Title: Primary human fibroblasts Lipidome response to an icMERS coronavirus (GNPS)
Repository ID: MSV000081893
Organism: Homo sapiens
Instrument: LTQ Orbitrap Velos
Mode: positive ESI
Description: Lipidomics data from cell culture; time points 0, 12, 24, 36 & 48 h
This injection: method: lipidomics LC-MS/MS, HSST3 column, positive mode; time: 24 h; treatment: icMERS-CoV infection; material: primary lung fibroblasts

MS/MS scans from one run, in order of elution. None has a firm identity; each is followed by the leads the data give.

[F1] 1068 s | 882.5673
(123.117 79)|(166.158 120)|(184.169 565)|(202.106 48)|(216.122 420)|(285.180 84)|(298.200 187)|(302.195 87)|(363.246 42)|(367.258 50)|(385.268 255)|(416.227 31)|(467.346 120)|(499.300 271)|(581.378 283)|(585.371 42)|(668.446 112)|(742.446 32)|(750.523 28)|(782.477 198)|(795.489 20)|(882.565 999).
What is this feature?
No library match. Formula: undetermined. Small ions: 166.158 C11H20N+, 123.117 C9H15+.

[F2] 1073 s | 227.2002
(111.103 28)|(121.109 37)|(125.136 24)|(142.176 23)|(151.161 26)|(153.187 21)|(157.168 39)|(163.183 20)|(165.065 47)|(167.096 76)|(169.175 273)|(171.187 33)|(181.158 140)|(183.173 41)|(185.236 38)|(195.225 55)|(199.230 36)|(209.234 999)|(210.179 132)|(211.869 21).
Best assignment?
Tentative composition C14H27O2+. Much of the strong signal is not assigned to this ion.

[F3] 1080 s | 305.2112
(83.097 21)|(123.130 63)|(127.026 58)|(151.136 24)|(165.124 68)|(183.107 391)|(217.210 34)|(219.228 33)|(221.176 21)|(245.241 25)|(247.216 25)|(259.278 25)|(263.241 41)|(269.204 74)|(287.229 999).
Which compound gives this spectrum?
Ion formula C19H29O3+; adduct and structure open. This scan alone may not settle the call. Much of the strong signal is not assigned to this ion.

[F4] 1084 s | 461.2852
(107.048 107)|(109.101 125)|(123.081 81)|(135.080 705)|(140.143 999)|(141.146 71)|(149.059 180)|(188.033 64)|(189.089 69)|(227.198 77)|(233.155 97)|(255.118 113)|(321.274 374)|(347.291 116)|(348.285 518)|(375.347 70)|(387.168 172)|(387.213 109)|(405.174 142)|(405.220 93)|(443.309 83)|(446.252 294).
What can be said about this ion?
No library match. Tentative formulas, best first: C22H41N2O8+ (68% of fragment height). Small ions: 140.143 C9H18N+, 123.081 C8H11O+, 109.101 C8H13+.

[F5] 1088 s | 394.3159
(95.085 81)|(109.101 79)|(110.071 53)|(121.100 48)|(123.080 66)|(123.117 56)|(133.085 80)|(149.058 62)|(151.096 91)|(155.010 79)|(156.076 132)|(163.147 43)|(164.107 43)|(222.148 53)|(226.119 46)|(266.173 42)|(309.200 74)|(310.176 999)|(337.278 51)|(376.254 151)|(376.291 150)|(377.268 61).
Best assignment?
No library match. Formula: undetermined. Small ions: 156.076 C6H10N3O2+, 123.117 C9H15+, 123.080 C8H11O+, 110.071 C5H8N3+, 109.101 C8H13+, 95.085 C7H11+.

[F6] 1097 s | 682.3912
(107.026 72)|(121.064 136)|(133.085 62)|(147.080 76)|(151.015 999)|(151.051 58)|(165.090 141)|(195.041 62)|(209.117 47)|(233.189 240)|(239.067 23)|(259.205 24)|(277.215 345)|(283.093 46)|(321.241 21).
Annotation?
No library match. Tentative formulas, best first: C32H61NO12P+ (100% of fragment height).

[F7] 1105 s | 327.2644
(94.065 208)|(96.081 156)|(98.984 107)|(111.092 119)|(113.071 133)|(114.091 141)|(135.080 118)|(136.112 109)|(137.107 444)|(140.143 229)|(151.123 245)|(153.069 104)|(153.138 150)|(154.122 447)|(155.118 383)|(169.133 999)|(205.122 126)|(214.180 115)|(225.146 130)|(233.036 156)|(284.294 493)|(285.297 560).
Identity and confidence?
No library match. Formula: undetermined. Small ions: 153.138 C9H17N2+, 151.123 C9H15N2+, 140.143 C9H18N+, 137.107 C8H13N2+, 136.112 C9H14N+, 113.071 C5H9N2O+, 111.092 C6H11N2+, 96.081 C6H10N+, 94.065 C6H8N+.

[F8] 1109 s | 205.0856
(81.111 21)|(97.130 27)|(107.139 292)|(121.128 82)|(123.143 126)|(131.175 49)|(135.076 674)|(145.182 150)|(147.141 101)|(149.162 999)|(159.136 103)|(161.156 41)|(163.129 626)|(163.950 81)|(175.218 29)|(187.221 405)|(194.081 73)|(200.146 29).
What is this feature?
Ion formula C12H13O3+; adduct and structure open. This scan alone may not settle the call. Much of the strong signal is not assigned to this ion.

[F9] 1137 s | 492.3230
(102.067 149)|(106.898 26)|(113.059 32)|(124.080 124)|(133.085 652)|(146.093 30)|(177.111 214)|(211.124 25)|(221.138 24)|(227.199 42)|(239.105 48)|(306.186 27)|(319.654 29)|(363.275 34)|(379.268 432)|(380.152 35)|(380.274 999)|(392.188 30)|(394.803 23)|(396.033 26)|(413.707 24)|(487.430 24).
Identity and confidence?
Tentative composition C28H47NO4P+. Another ion of the same compound would help confirm this.

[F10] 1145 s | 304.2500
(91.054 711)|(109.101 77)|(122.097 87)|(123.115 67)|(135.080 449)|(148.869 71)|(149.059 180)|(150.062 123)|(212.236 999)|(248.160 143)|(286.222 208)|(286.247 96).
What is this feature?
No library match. Formula: undetermined. Small ions: 91.054 C7H7+. Commonly read as 91.054 (benzyl or tropylium), though other structures fit.

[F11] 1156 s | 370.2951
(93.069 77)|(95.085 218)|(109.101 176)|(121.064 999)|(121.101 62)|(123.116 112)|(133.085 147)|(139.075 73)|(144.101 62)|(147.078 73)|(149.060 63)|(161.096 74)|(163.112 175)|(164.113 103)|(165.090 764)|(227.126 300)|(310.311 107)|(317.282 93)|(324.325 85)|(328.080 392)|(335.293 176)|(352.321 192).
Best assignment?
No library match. Formula: undetermined. Small ions: 123.116 C9H15+, 121.101 C9H13+, 109.101 C8H13+, 95.085 C7H11+, 93.069 C7H9+.

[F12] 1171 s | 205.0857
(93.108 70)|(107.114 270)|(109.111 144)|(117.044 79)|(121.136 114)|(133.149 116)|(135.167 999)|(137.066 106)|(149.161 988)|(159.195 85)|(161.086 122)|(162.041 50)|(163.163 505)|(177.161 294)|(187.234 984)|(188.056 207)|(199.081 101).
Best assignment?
Ion formula C12H13O3+; adduct and structure open. This scan alone may not settle the call. Much of the strong signal is not assigned to this ion.

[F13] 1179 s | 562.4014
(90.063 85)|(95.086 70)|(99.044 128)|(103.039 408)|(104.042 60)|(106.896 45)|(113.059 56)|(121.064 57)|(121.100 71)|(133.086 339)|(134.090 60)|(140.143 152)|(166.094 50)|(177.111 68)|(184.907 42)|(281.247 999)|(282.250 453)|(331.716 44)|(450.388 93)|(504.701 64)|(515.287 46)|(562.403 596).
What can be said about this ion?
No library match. Formula: undetermined. Small ions: 140.143 C9H18N+, 133.086 C6H13O3+, 121.100 C9H13+, 103.039 C4H7O3+, 95.086 C7H11+. Commonly read as 133.086 (polyethylene glycol unit), though other structures fit.

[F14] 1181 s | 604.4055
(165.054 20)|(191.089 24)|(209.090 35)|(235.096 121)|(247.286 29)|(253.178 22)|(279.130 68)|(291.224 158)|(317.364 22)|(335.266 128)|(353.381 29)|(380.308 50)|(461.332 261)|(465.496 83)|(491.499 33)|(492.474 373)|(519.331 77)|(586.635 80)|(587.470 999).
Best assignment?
Tentative composition C31H58NO10+. This scan alone may not settle the call. Much of the strong signal is not assigned to this ion.

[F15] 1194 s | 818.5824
(133.086 117) <C6H13O3+>|(177.111 24)|(255.231 999) <C16H31O2+>.
Identity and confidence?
Tentatively CCCCCCCCCCCCCC(=O)OCCOCCOCCOCCOCCOCCOCCOCCOCCOCCOCCOCCOCCO or a related isomer (C40H80O15, [M+NH4]+). (p = 0.52).
Chance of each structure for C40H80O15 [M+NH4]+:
CCCCCCCCCCCCCC(=O)OCCOCCOCCOCCOCCOCCOCCOCCOCCOCCOCCOCCOCCO, p=0.45
something else, p=0.55

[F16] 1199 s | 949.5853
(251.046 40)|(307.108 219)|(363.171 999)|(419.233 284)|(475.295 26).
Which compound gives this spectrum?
Tentative composition C56H87O8P2+. (p = 0.76).
Chance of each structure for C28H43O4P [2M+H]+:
bis(2,4-ditert-butylphenyl) hydrogen phosphate, CC(C)(C)c1ccc(OP(=O)(O)Oc2ccc(C(C)(C)C)cc2C(C)(C)C)c(C(C)(C)C)c1, p=0.30
bis(2,6-ditert-butylphenyl) hydrogen phosphate, CC(C)(C)c1cccc(C(C)(C)C)c1OP(=O)(O)Oc1c(C(C)(C)C)cccc1C(C)(C)C, p=0.06
bis(2,3-ditert-butylphenyl) hydrogen phosphate, CC(C)(C)c1cccc(OP(=O)(O)Oc2cccc(C(C)(C)C)c2C(C)(C)C)c1C(C)(C)C, p=0.03
something else, p=0.61

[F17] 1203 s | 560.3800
(103.039 999) <C4H7O3+>|(121.064 122) <C8H9O+>|(133.086 98) <C6H13O3+>|(147.065 96) <C6H11O4+>|(147.080 41) <C10H11O+>|(165.090 222) <C10H13O2+>|(191.092 30)|(209.117 93) <C12H17O3+>|(235.117 87) <C10H19O6+>|(247.205 141) <C17H27O+>|(291.231 283) <C19H31O2+>|(305.247 33)|(335.257 22)|(417.211 48) <C20H33O9+>|(560.380 49) <C29H54NO9+ (precursor)>.
Identity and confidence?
Tentatively CCCCCCCCCc1ccc(OCCOCCOCCOCCOCCOCCOCC(=O)O)cc1 or a related isomer (C29H50O9, [M+NH4]+). (p = 0.50).
Chance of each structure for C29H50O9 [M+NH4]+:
CCCCCCCCCc1ccc(OCCOCCOCCOCCOCCOCCOCC(=O)O)cc1, p=0.10
CCC(C)CCC(CC)c1ccc(OCCOCCOCCOCCOCCOCCOCC(=O)O)cc1, p=0.06
something else, p=0.84

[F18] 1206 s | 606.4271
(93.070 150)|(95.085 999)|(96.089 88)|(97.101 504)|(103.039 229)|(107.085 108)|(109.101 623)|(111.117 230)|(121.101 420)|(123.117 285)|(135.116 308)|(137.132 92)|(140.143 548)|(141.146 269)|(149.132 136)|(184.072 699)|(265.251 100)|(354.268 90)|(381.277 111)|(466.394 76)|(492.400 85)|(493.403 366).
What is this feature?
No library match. Tentative formulas, best first: C35H61NO5P+ (92% of fragment height). Small ions: 149.132 C11H17+, 140.143 C9H18N+, 137.132 C10H17+, 135.116 C10H15+, 123.117 C9H15+, 121.101 C9H13+, 111.117 C8H15+, 109.101 C8H13+, 107.085 C8H11+, 103.039 C4H7O3+, 97.101 C7H13+, 95.085 C7H11+, 93.070 C7H9+.

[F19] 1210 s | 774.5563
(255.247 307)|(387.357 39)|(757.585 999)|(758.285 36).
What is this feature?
Ion formula C38H80NO14+; adduct and structure open. This scan alone may not settle the call. Much of the strong signal is not assigned to this ion.

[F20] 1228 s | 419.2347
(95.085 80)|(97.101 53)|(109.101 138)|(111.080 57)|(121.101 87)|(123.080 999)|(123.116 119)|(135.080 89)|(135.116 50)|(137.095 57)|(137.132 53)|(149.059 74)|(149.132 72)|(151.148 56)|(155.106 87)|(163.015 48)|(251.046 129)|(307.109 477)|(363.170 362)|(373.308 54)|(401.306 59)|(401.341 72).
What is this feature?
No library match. Formula: undetermined. Small ions: 151.148 C11H19+, 149.132 C11H17+, 137.132 C10H17+, 135.116 C10H15+, 123.116 C9H15+, 121.101 C9H13+, 109.101 C8H13+, 97.101 C7H13+, 95.085 C7H11+.

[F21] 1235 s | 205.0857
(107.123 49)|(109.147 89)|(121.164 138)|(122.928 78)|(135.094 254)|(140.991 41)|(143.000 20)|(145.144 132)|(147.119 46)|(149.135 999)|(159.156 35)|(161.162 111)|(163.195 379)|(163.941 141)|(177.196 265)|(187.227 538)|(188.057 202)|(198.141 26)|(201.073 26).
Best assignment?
Ion formula C12H13O3+; adduct and structure open. This scan alone may not settle the call. Much of the strong signal is not assigned to this ion.

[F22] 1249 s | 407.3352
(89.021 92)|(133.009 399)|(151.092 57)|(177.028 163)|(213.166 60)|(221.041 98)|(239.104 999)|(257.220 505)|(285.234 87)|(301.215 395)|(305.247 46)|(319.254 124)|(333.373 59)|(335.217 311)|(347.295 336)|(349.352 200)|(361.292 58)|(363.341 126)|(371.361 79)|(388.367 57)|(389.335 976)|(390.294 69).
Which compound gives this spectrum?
Tentative composition C22H47O6+. This scan alone may not settle the call. Much of the strong signal is not assigned to this ion.
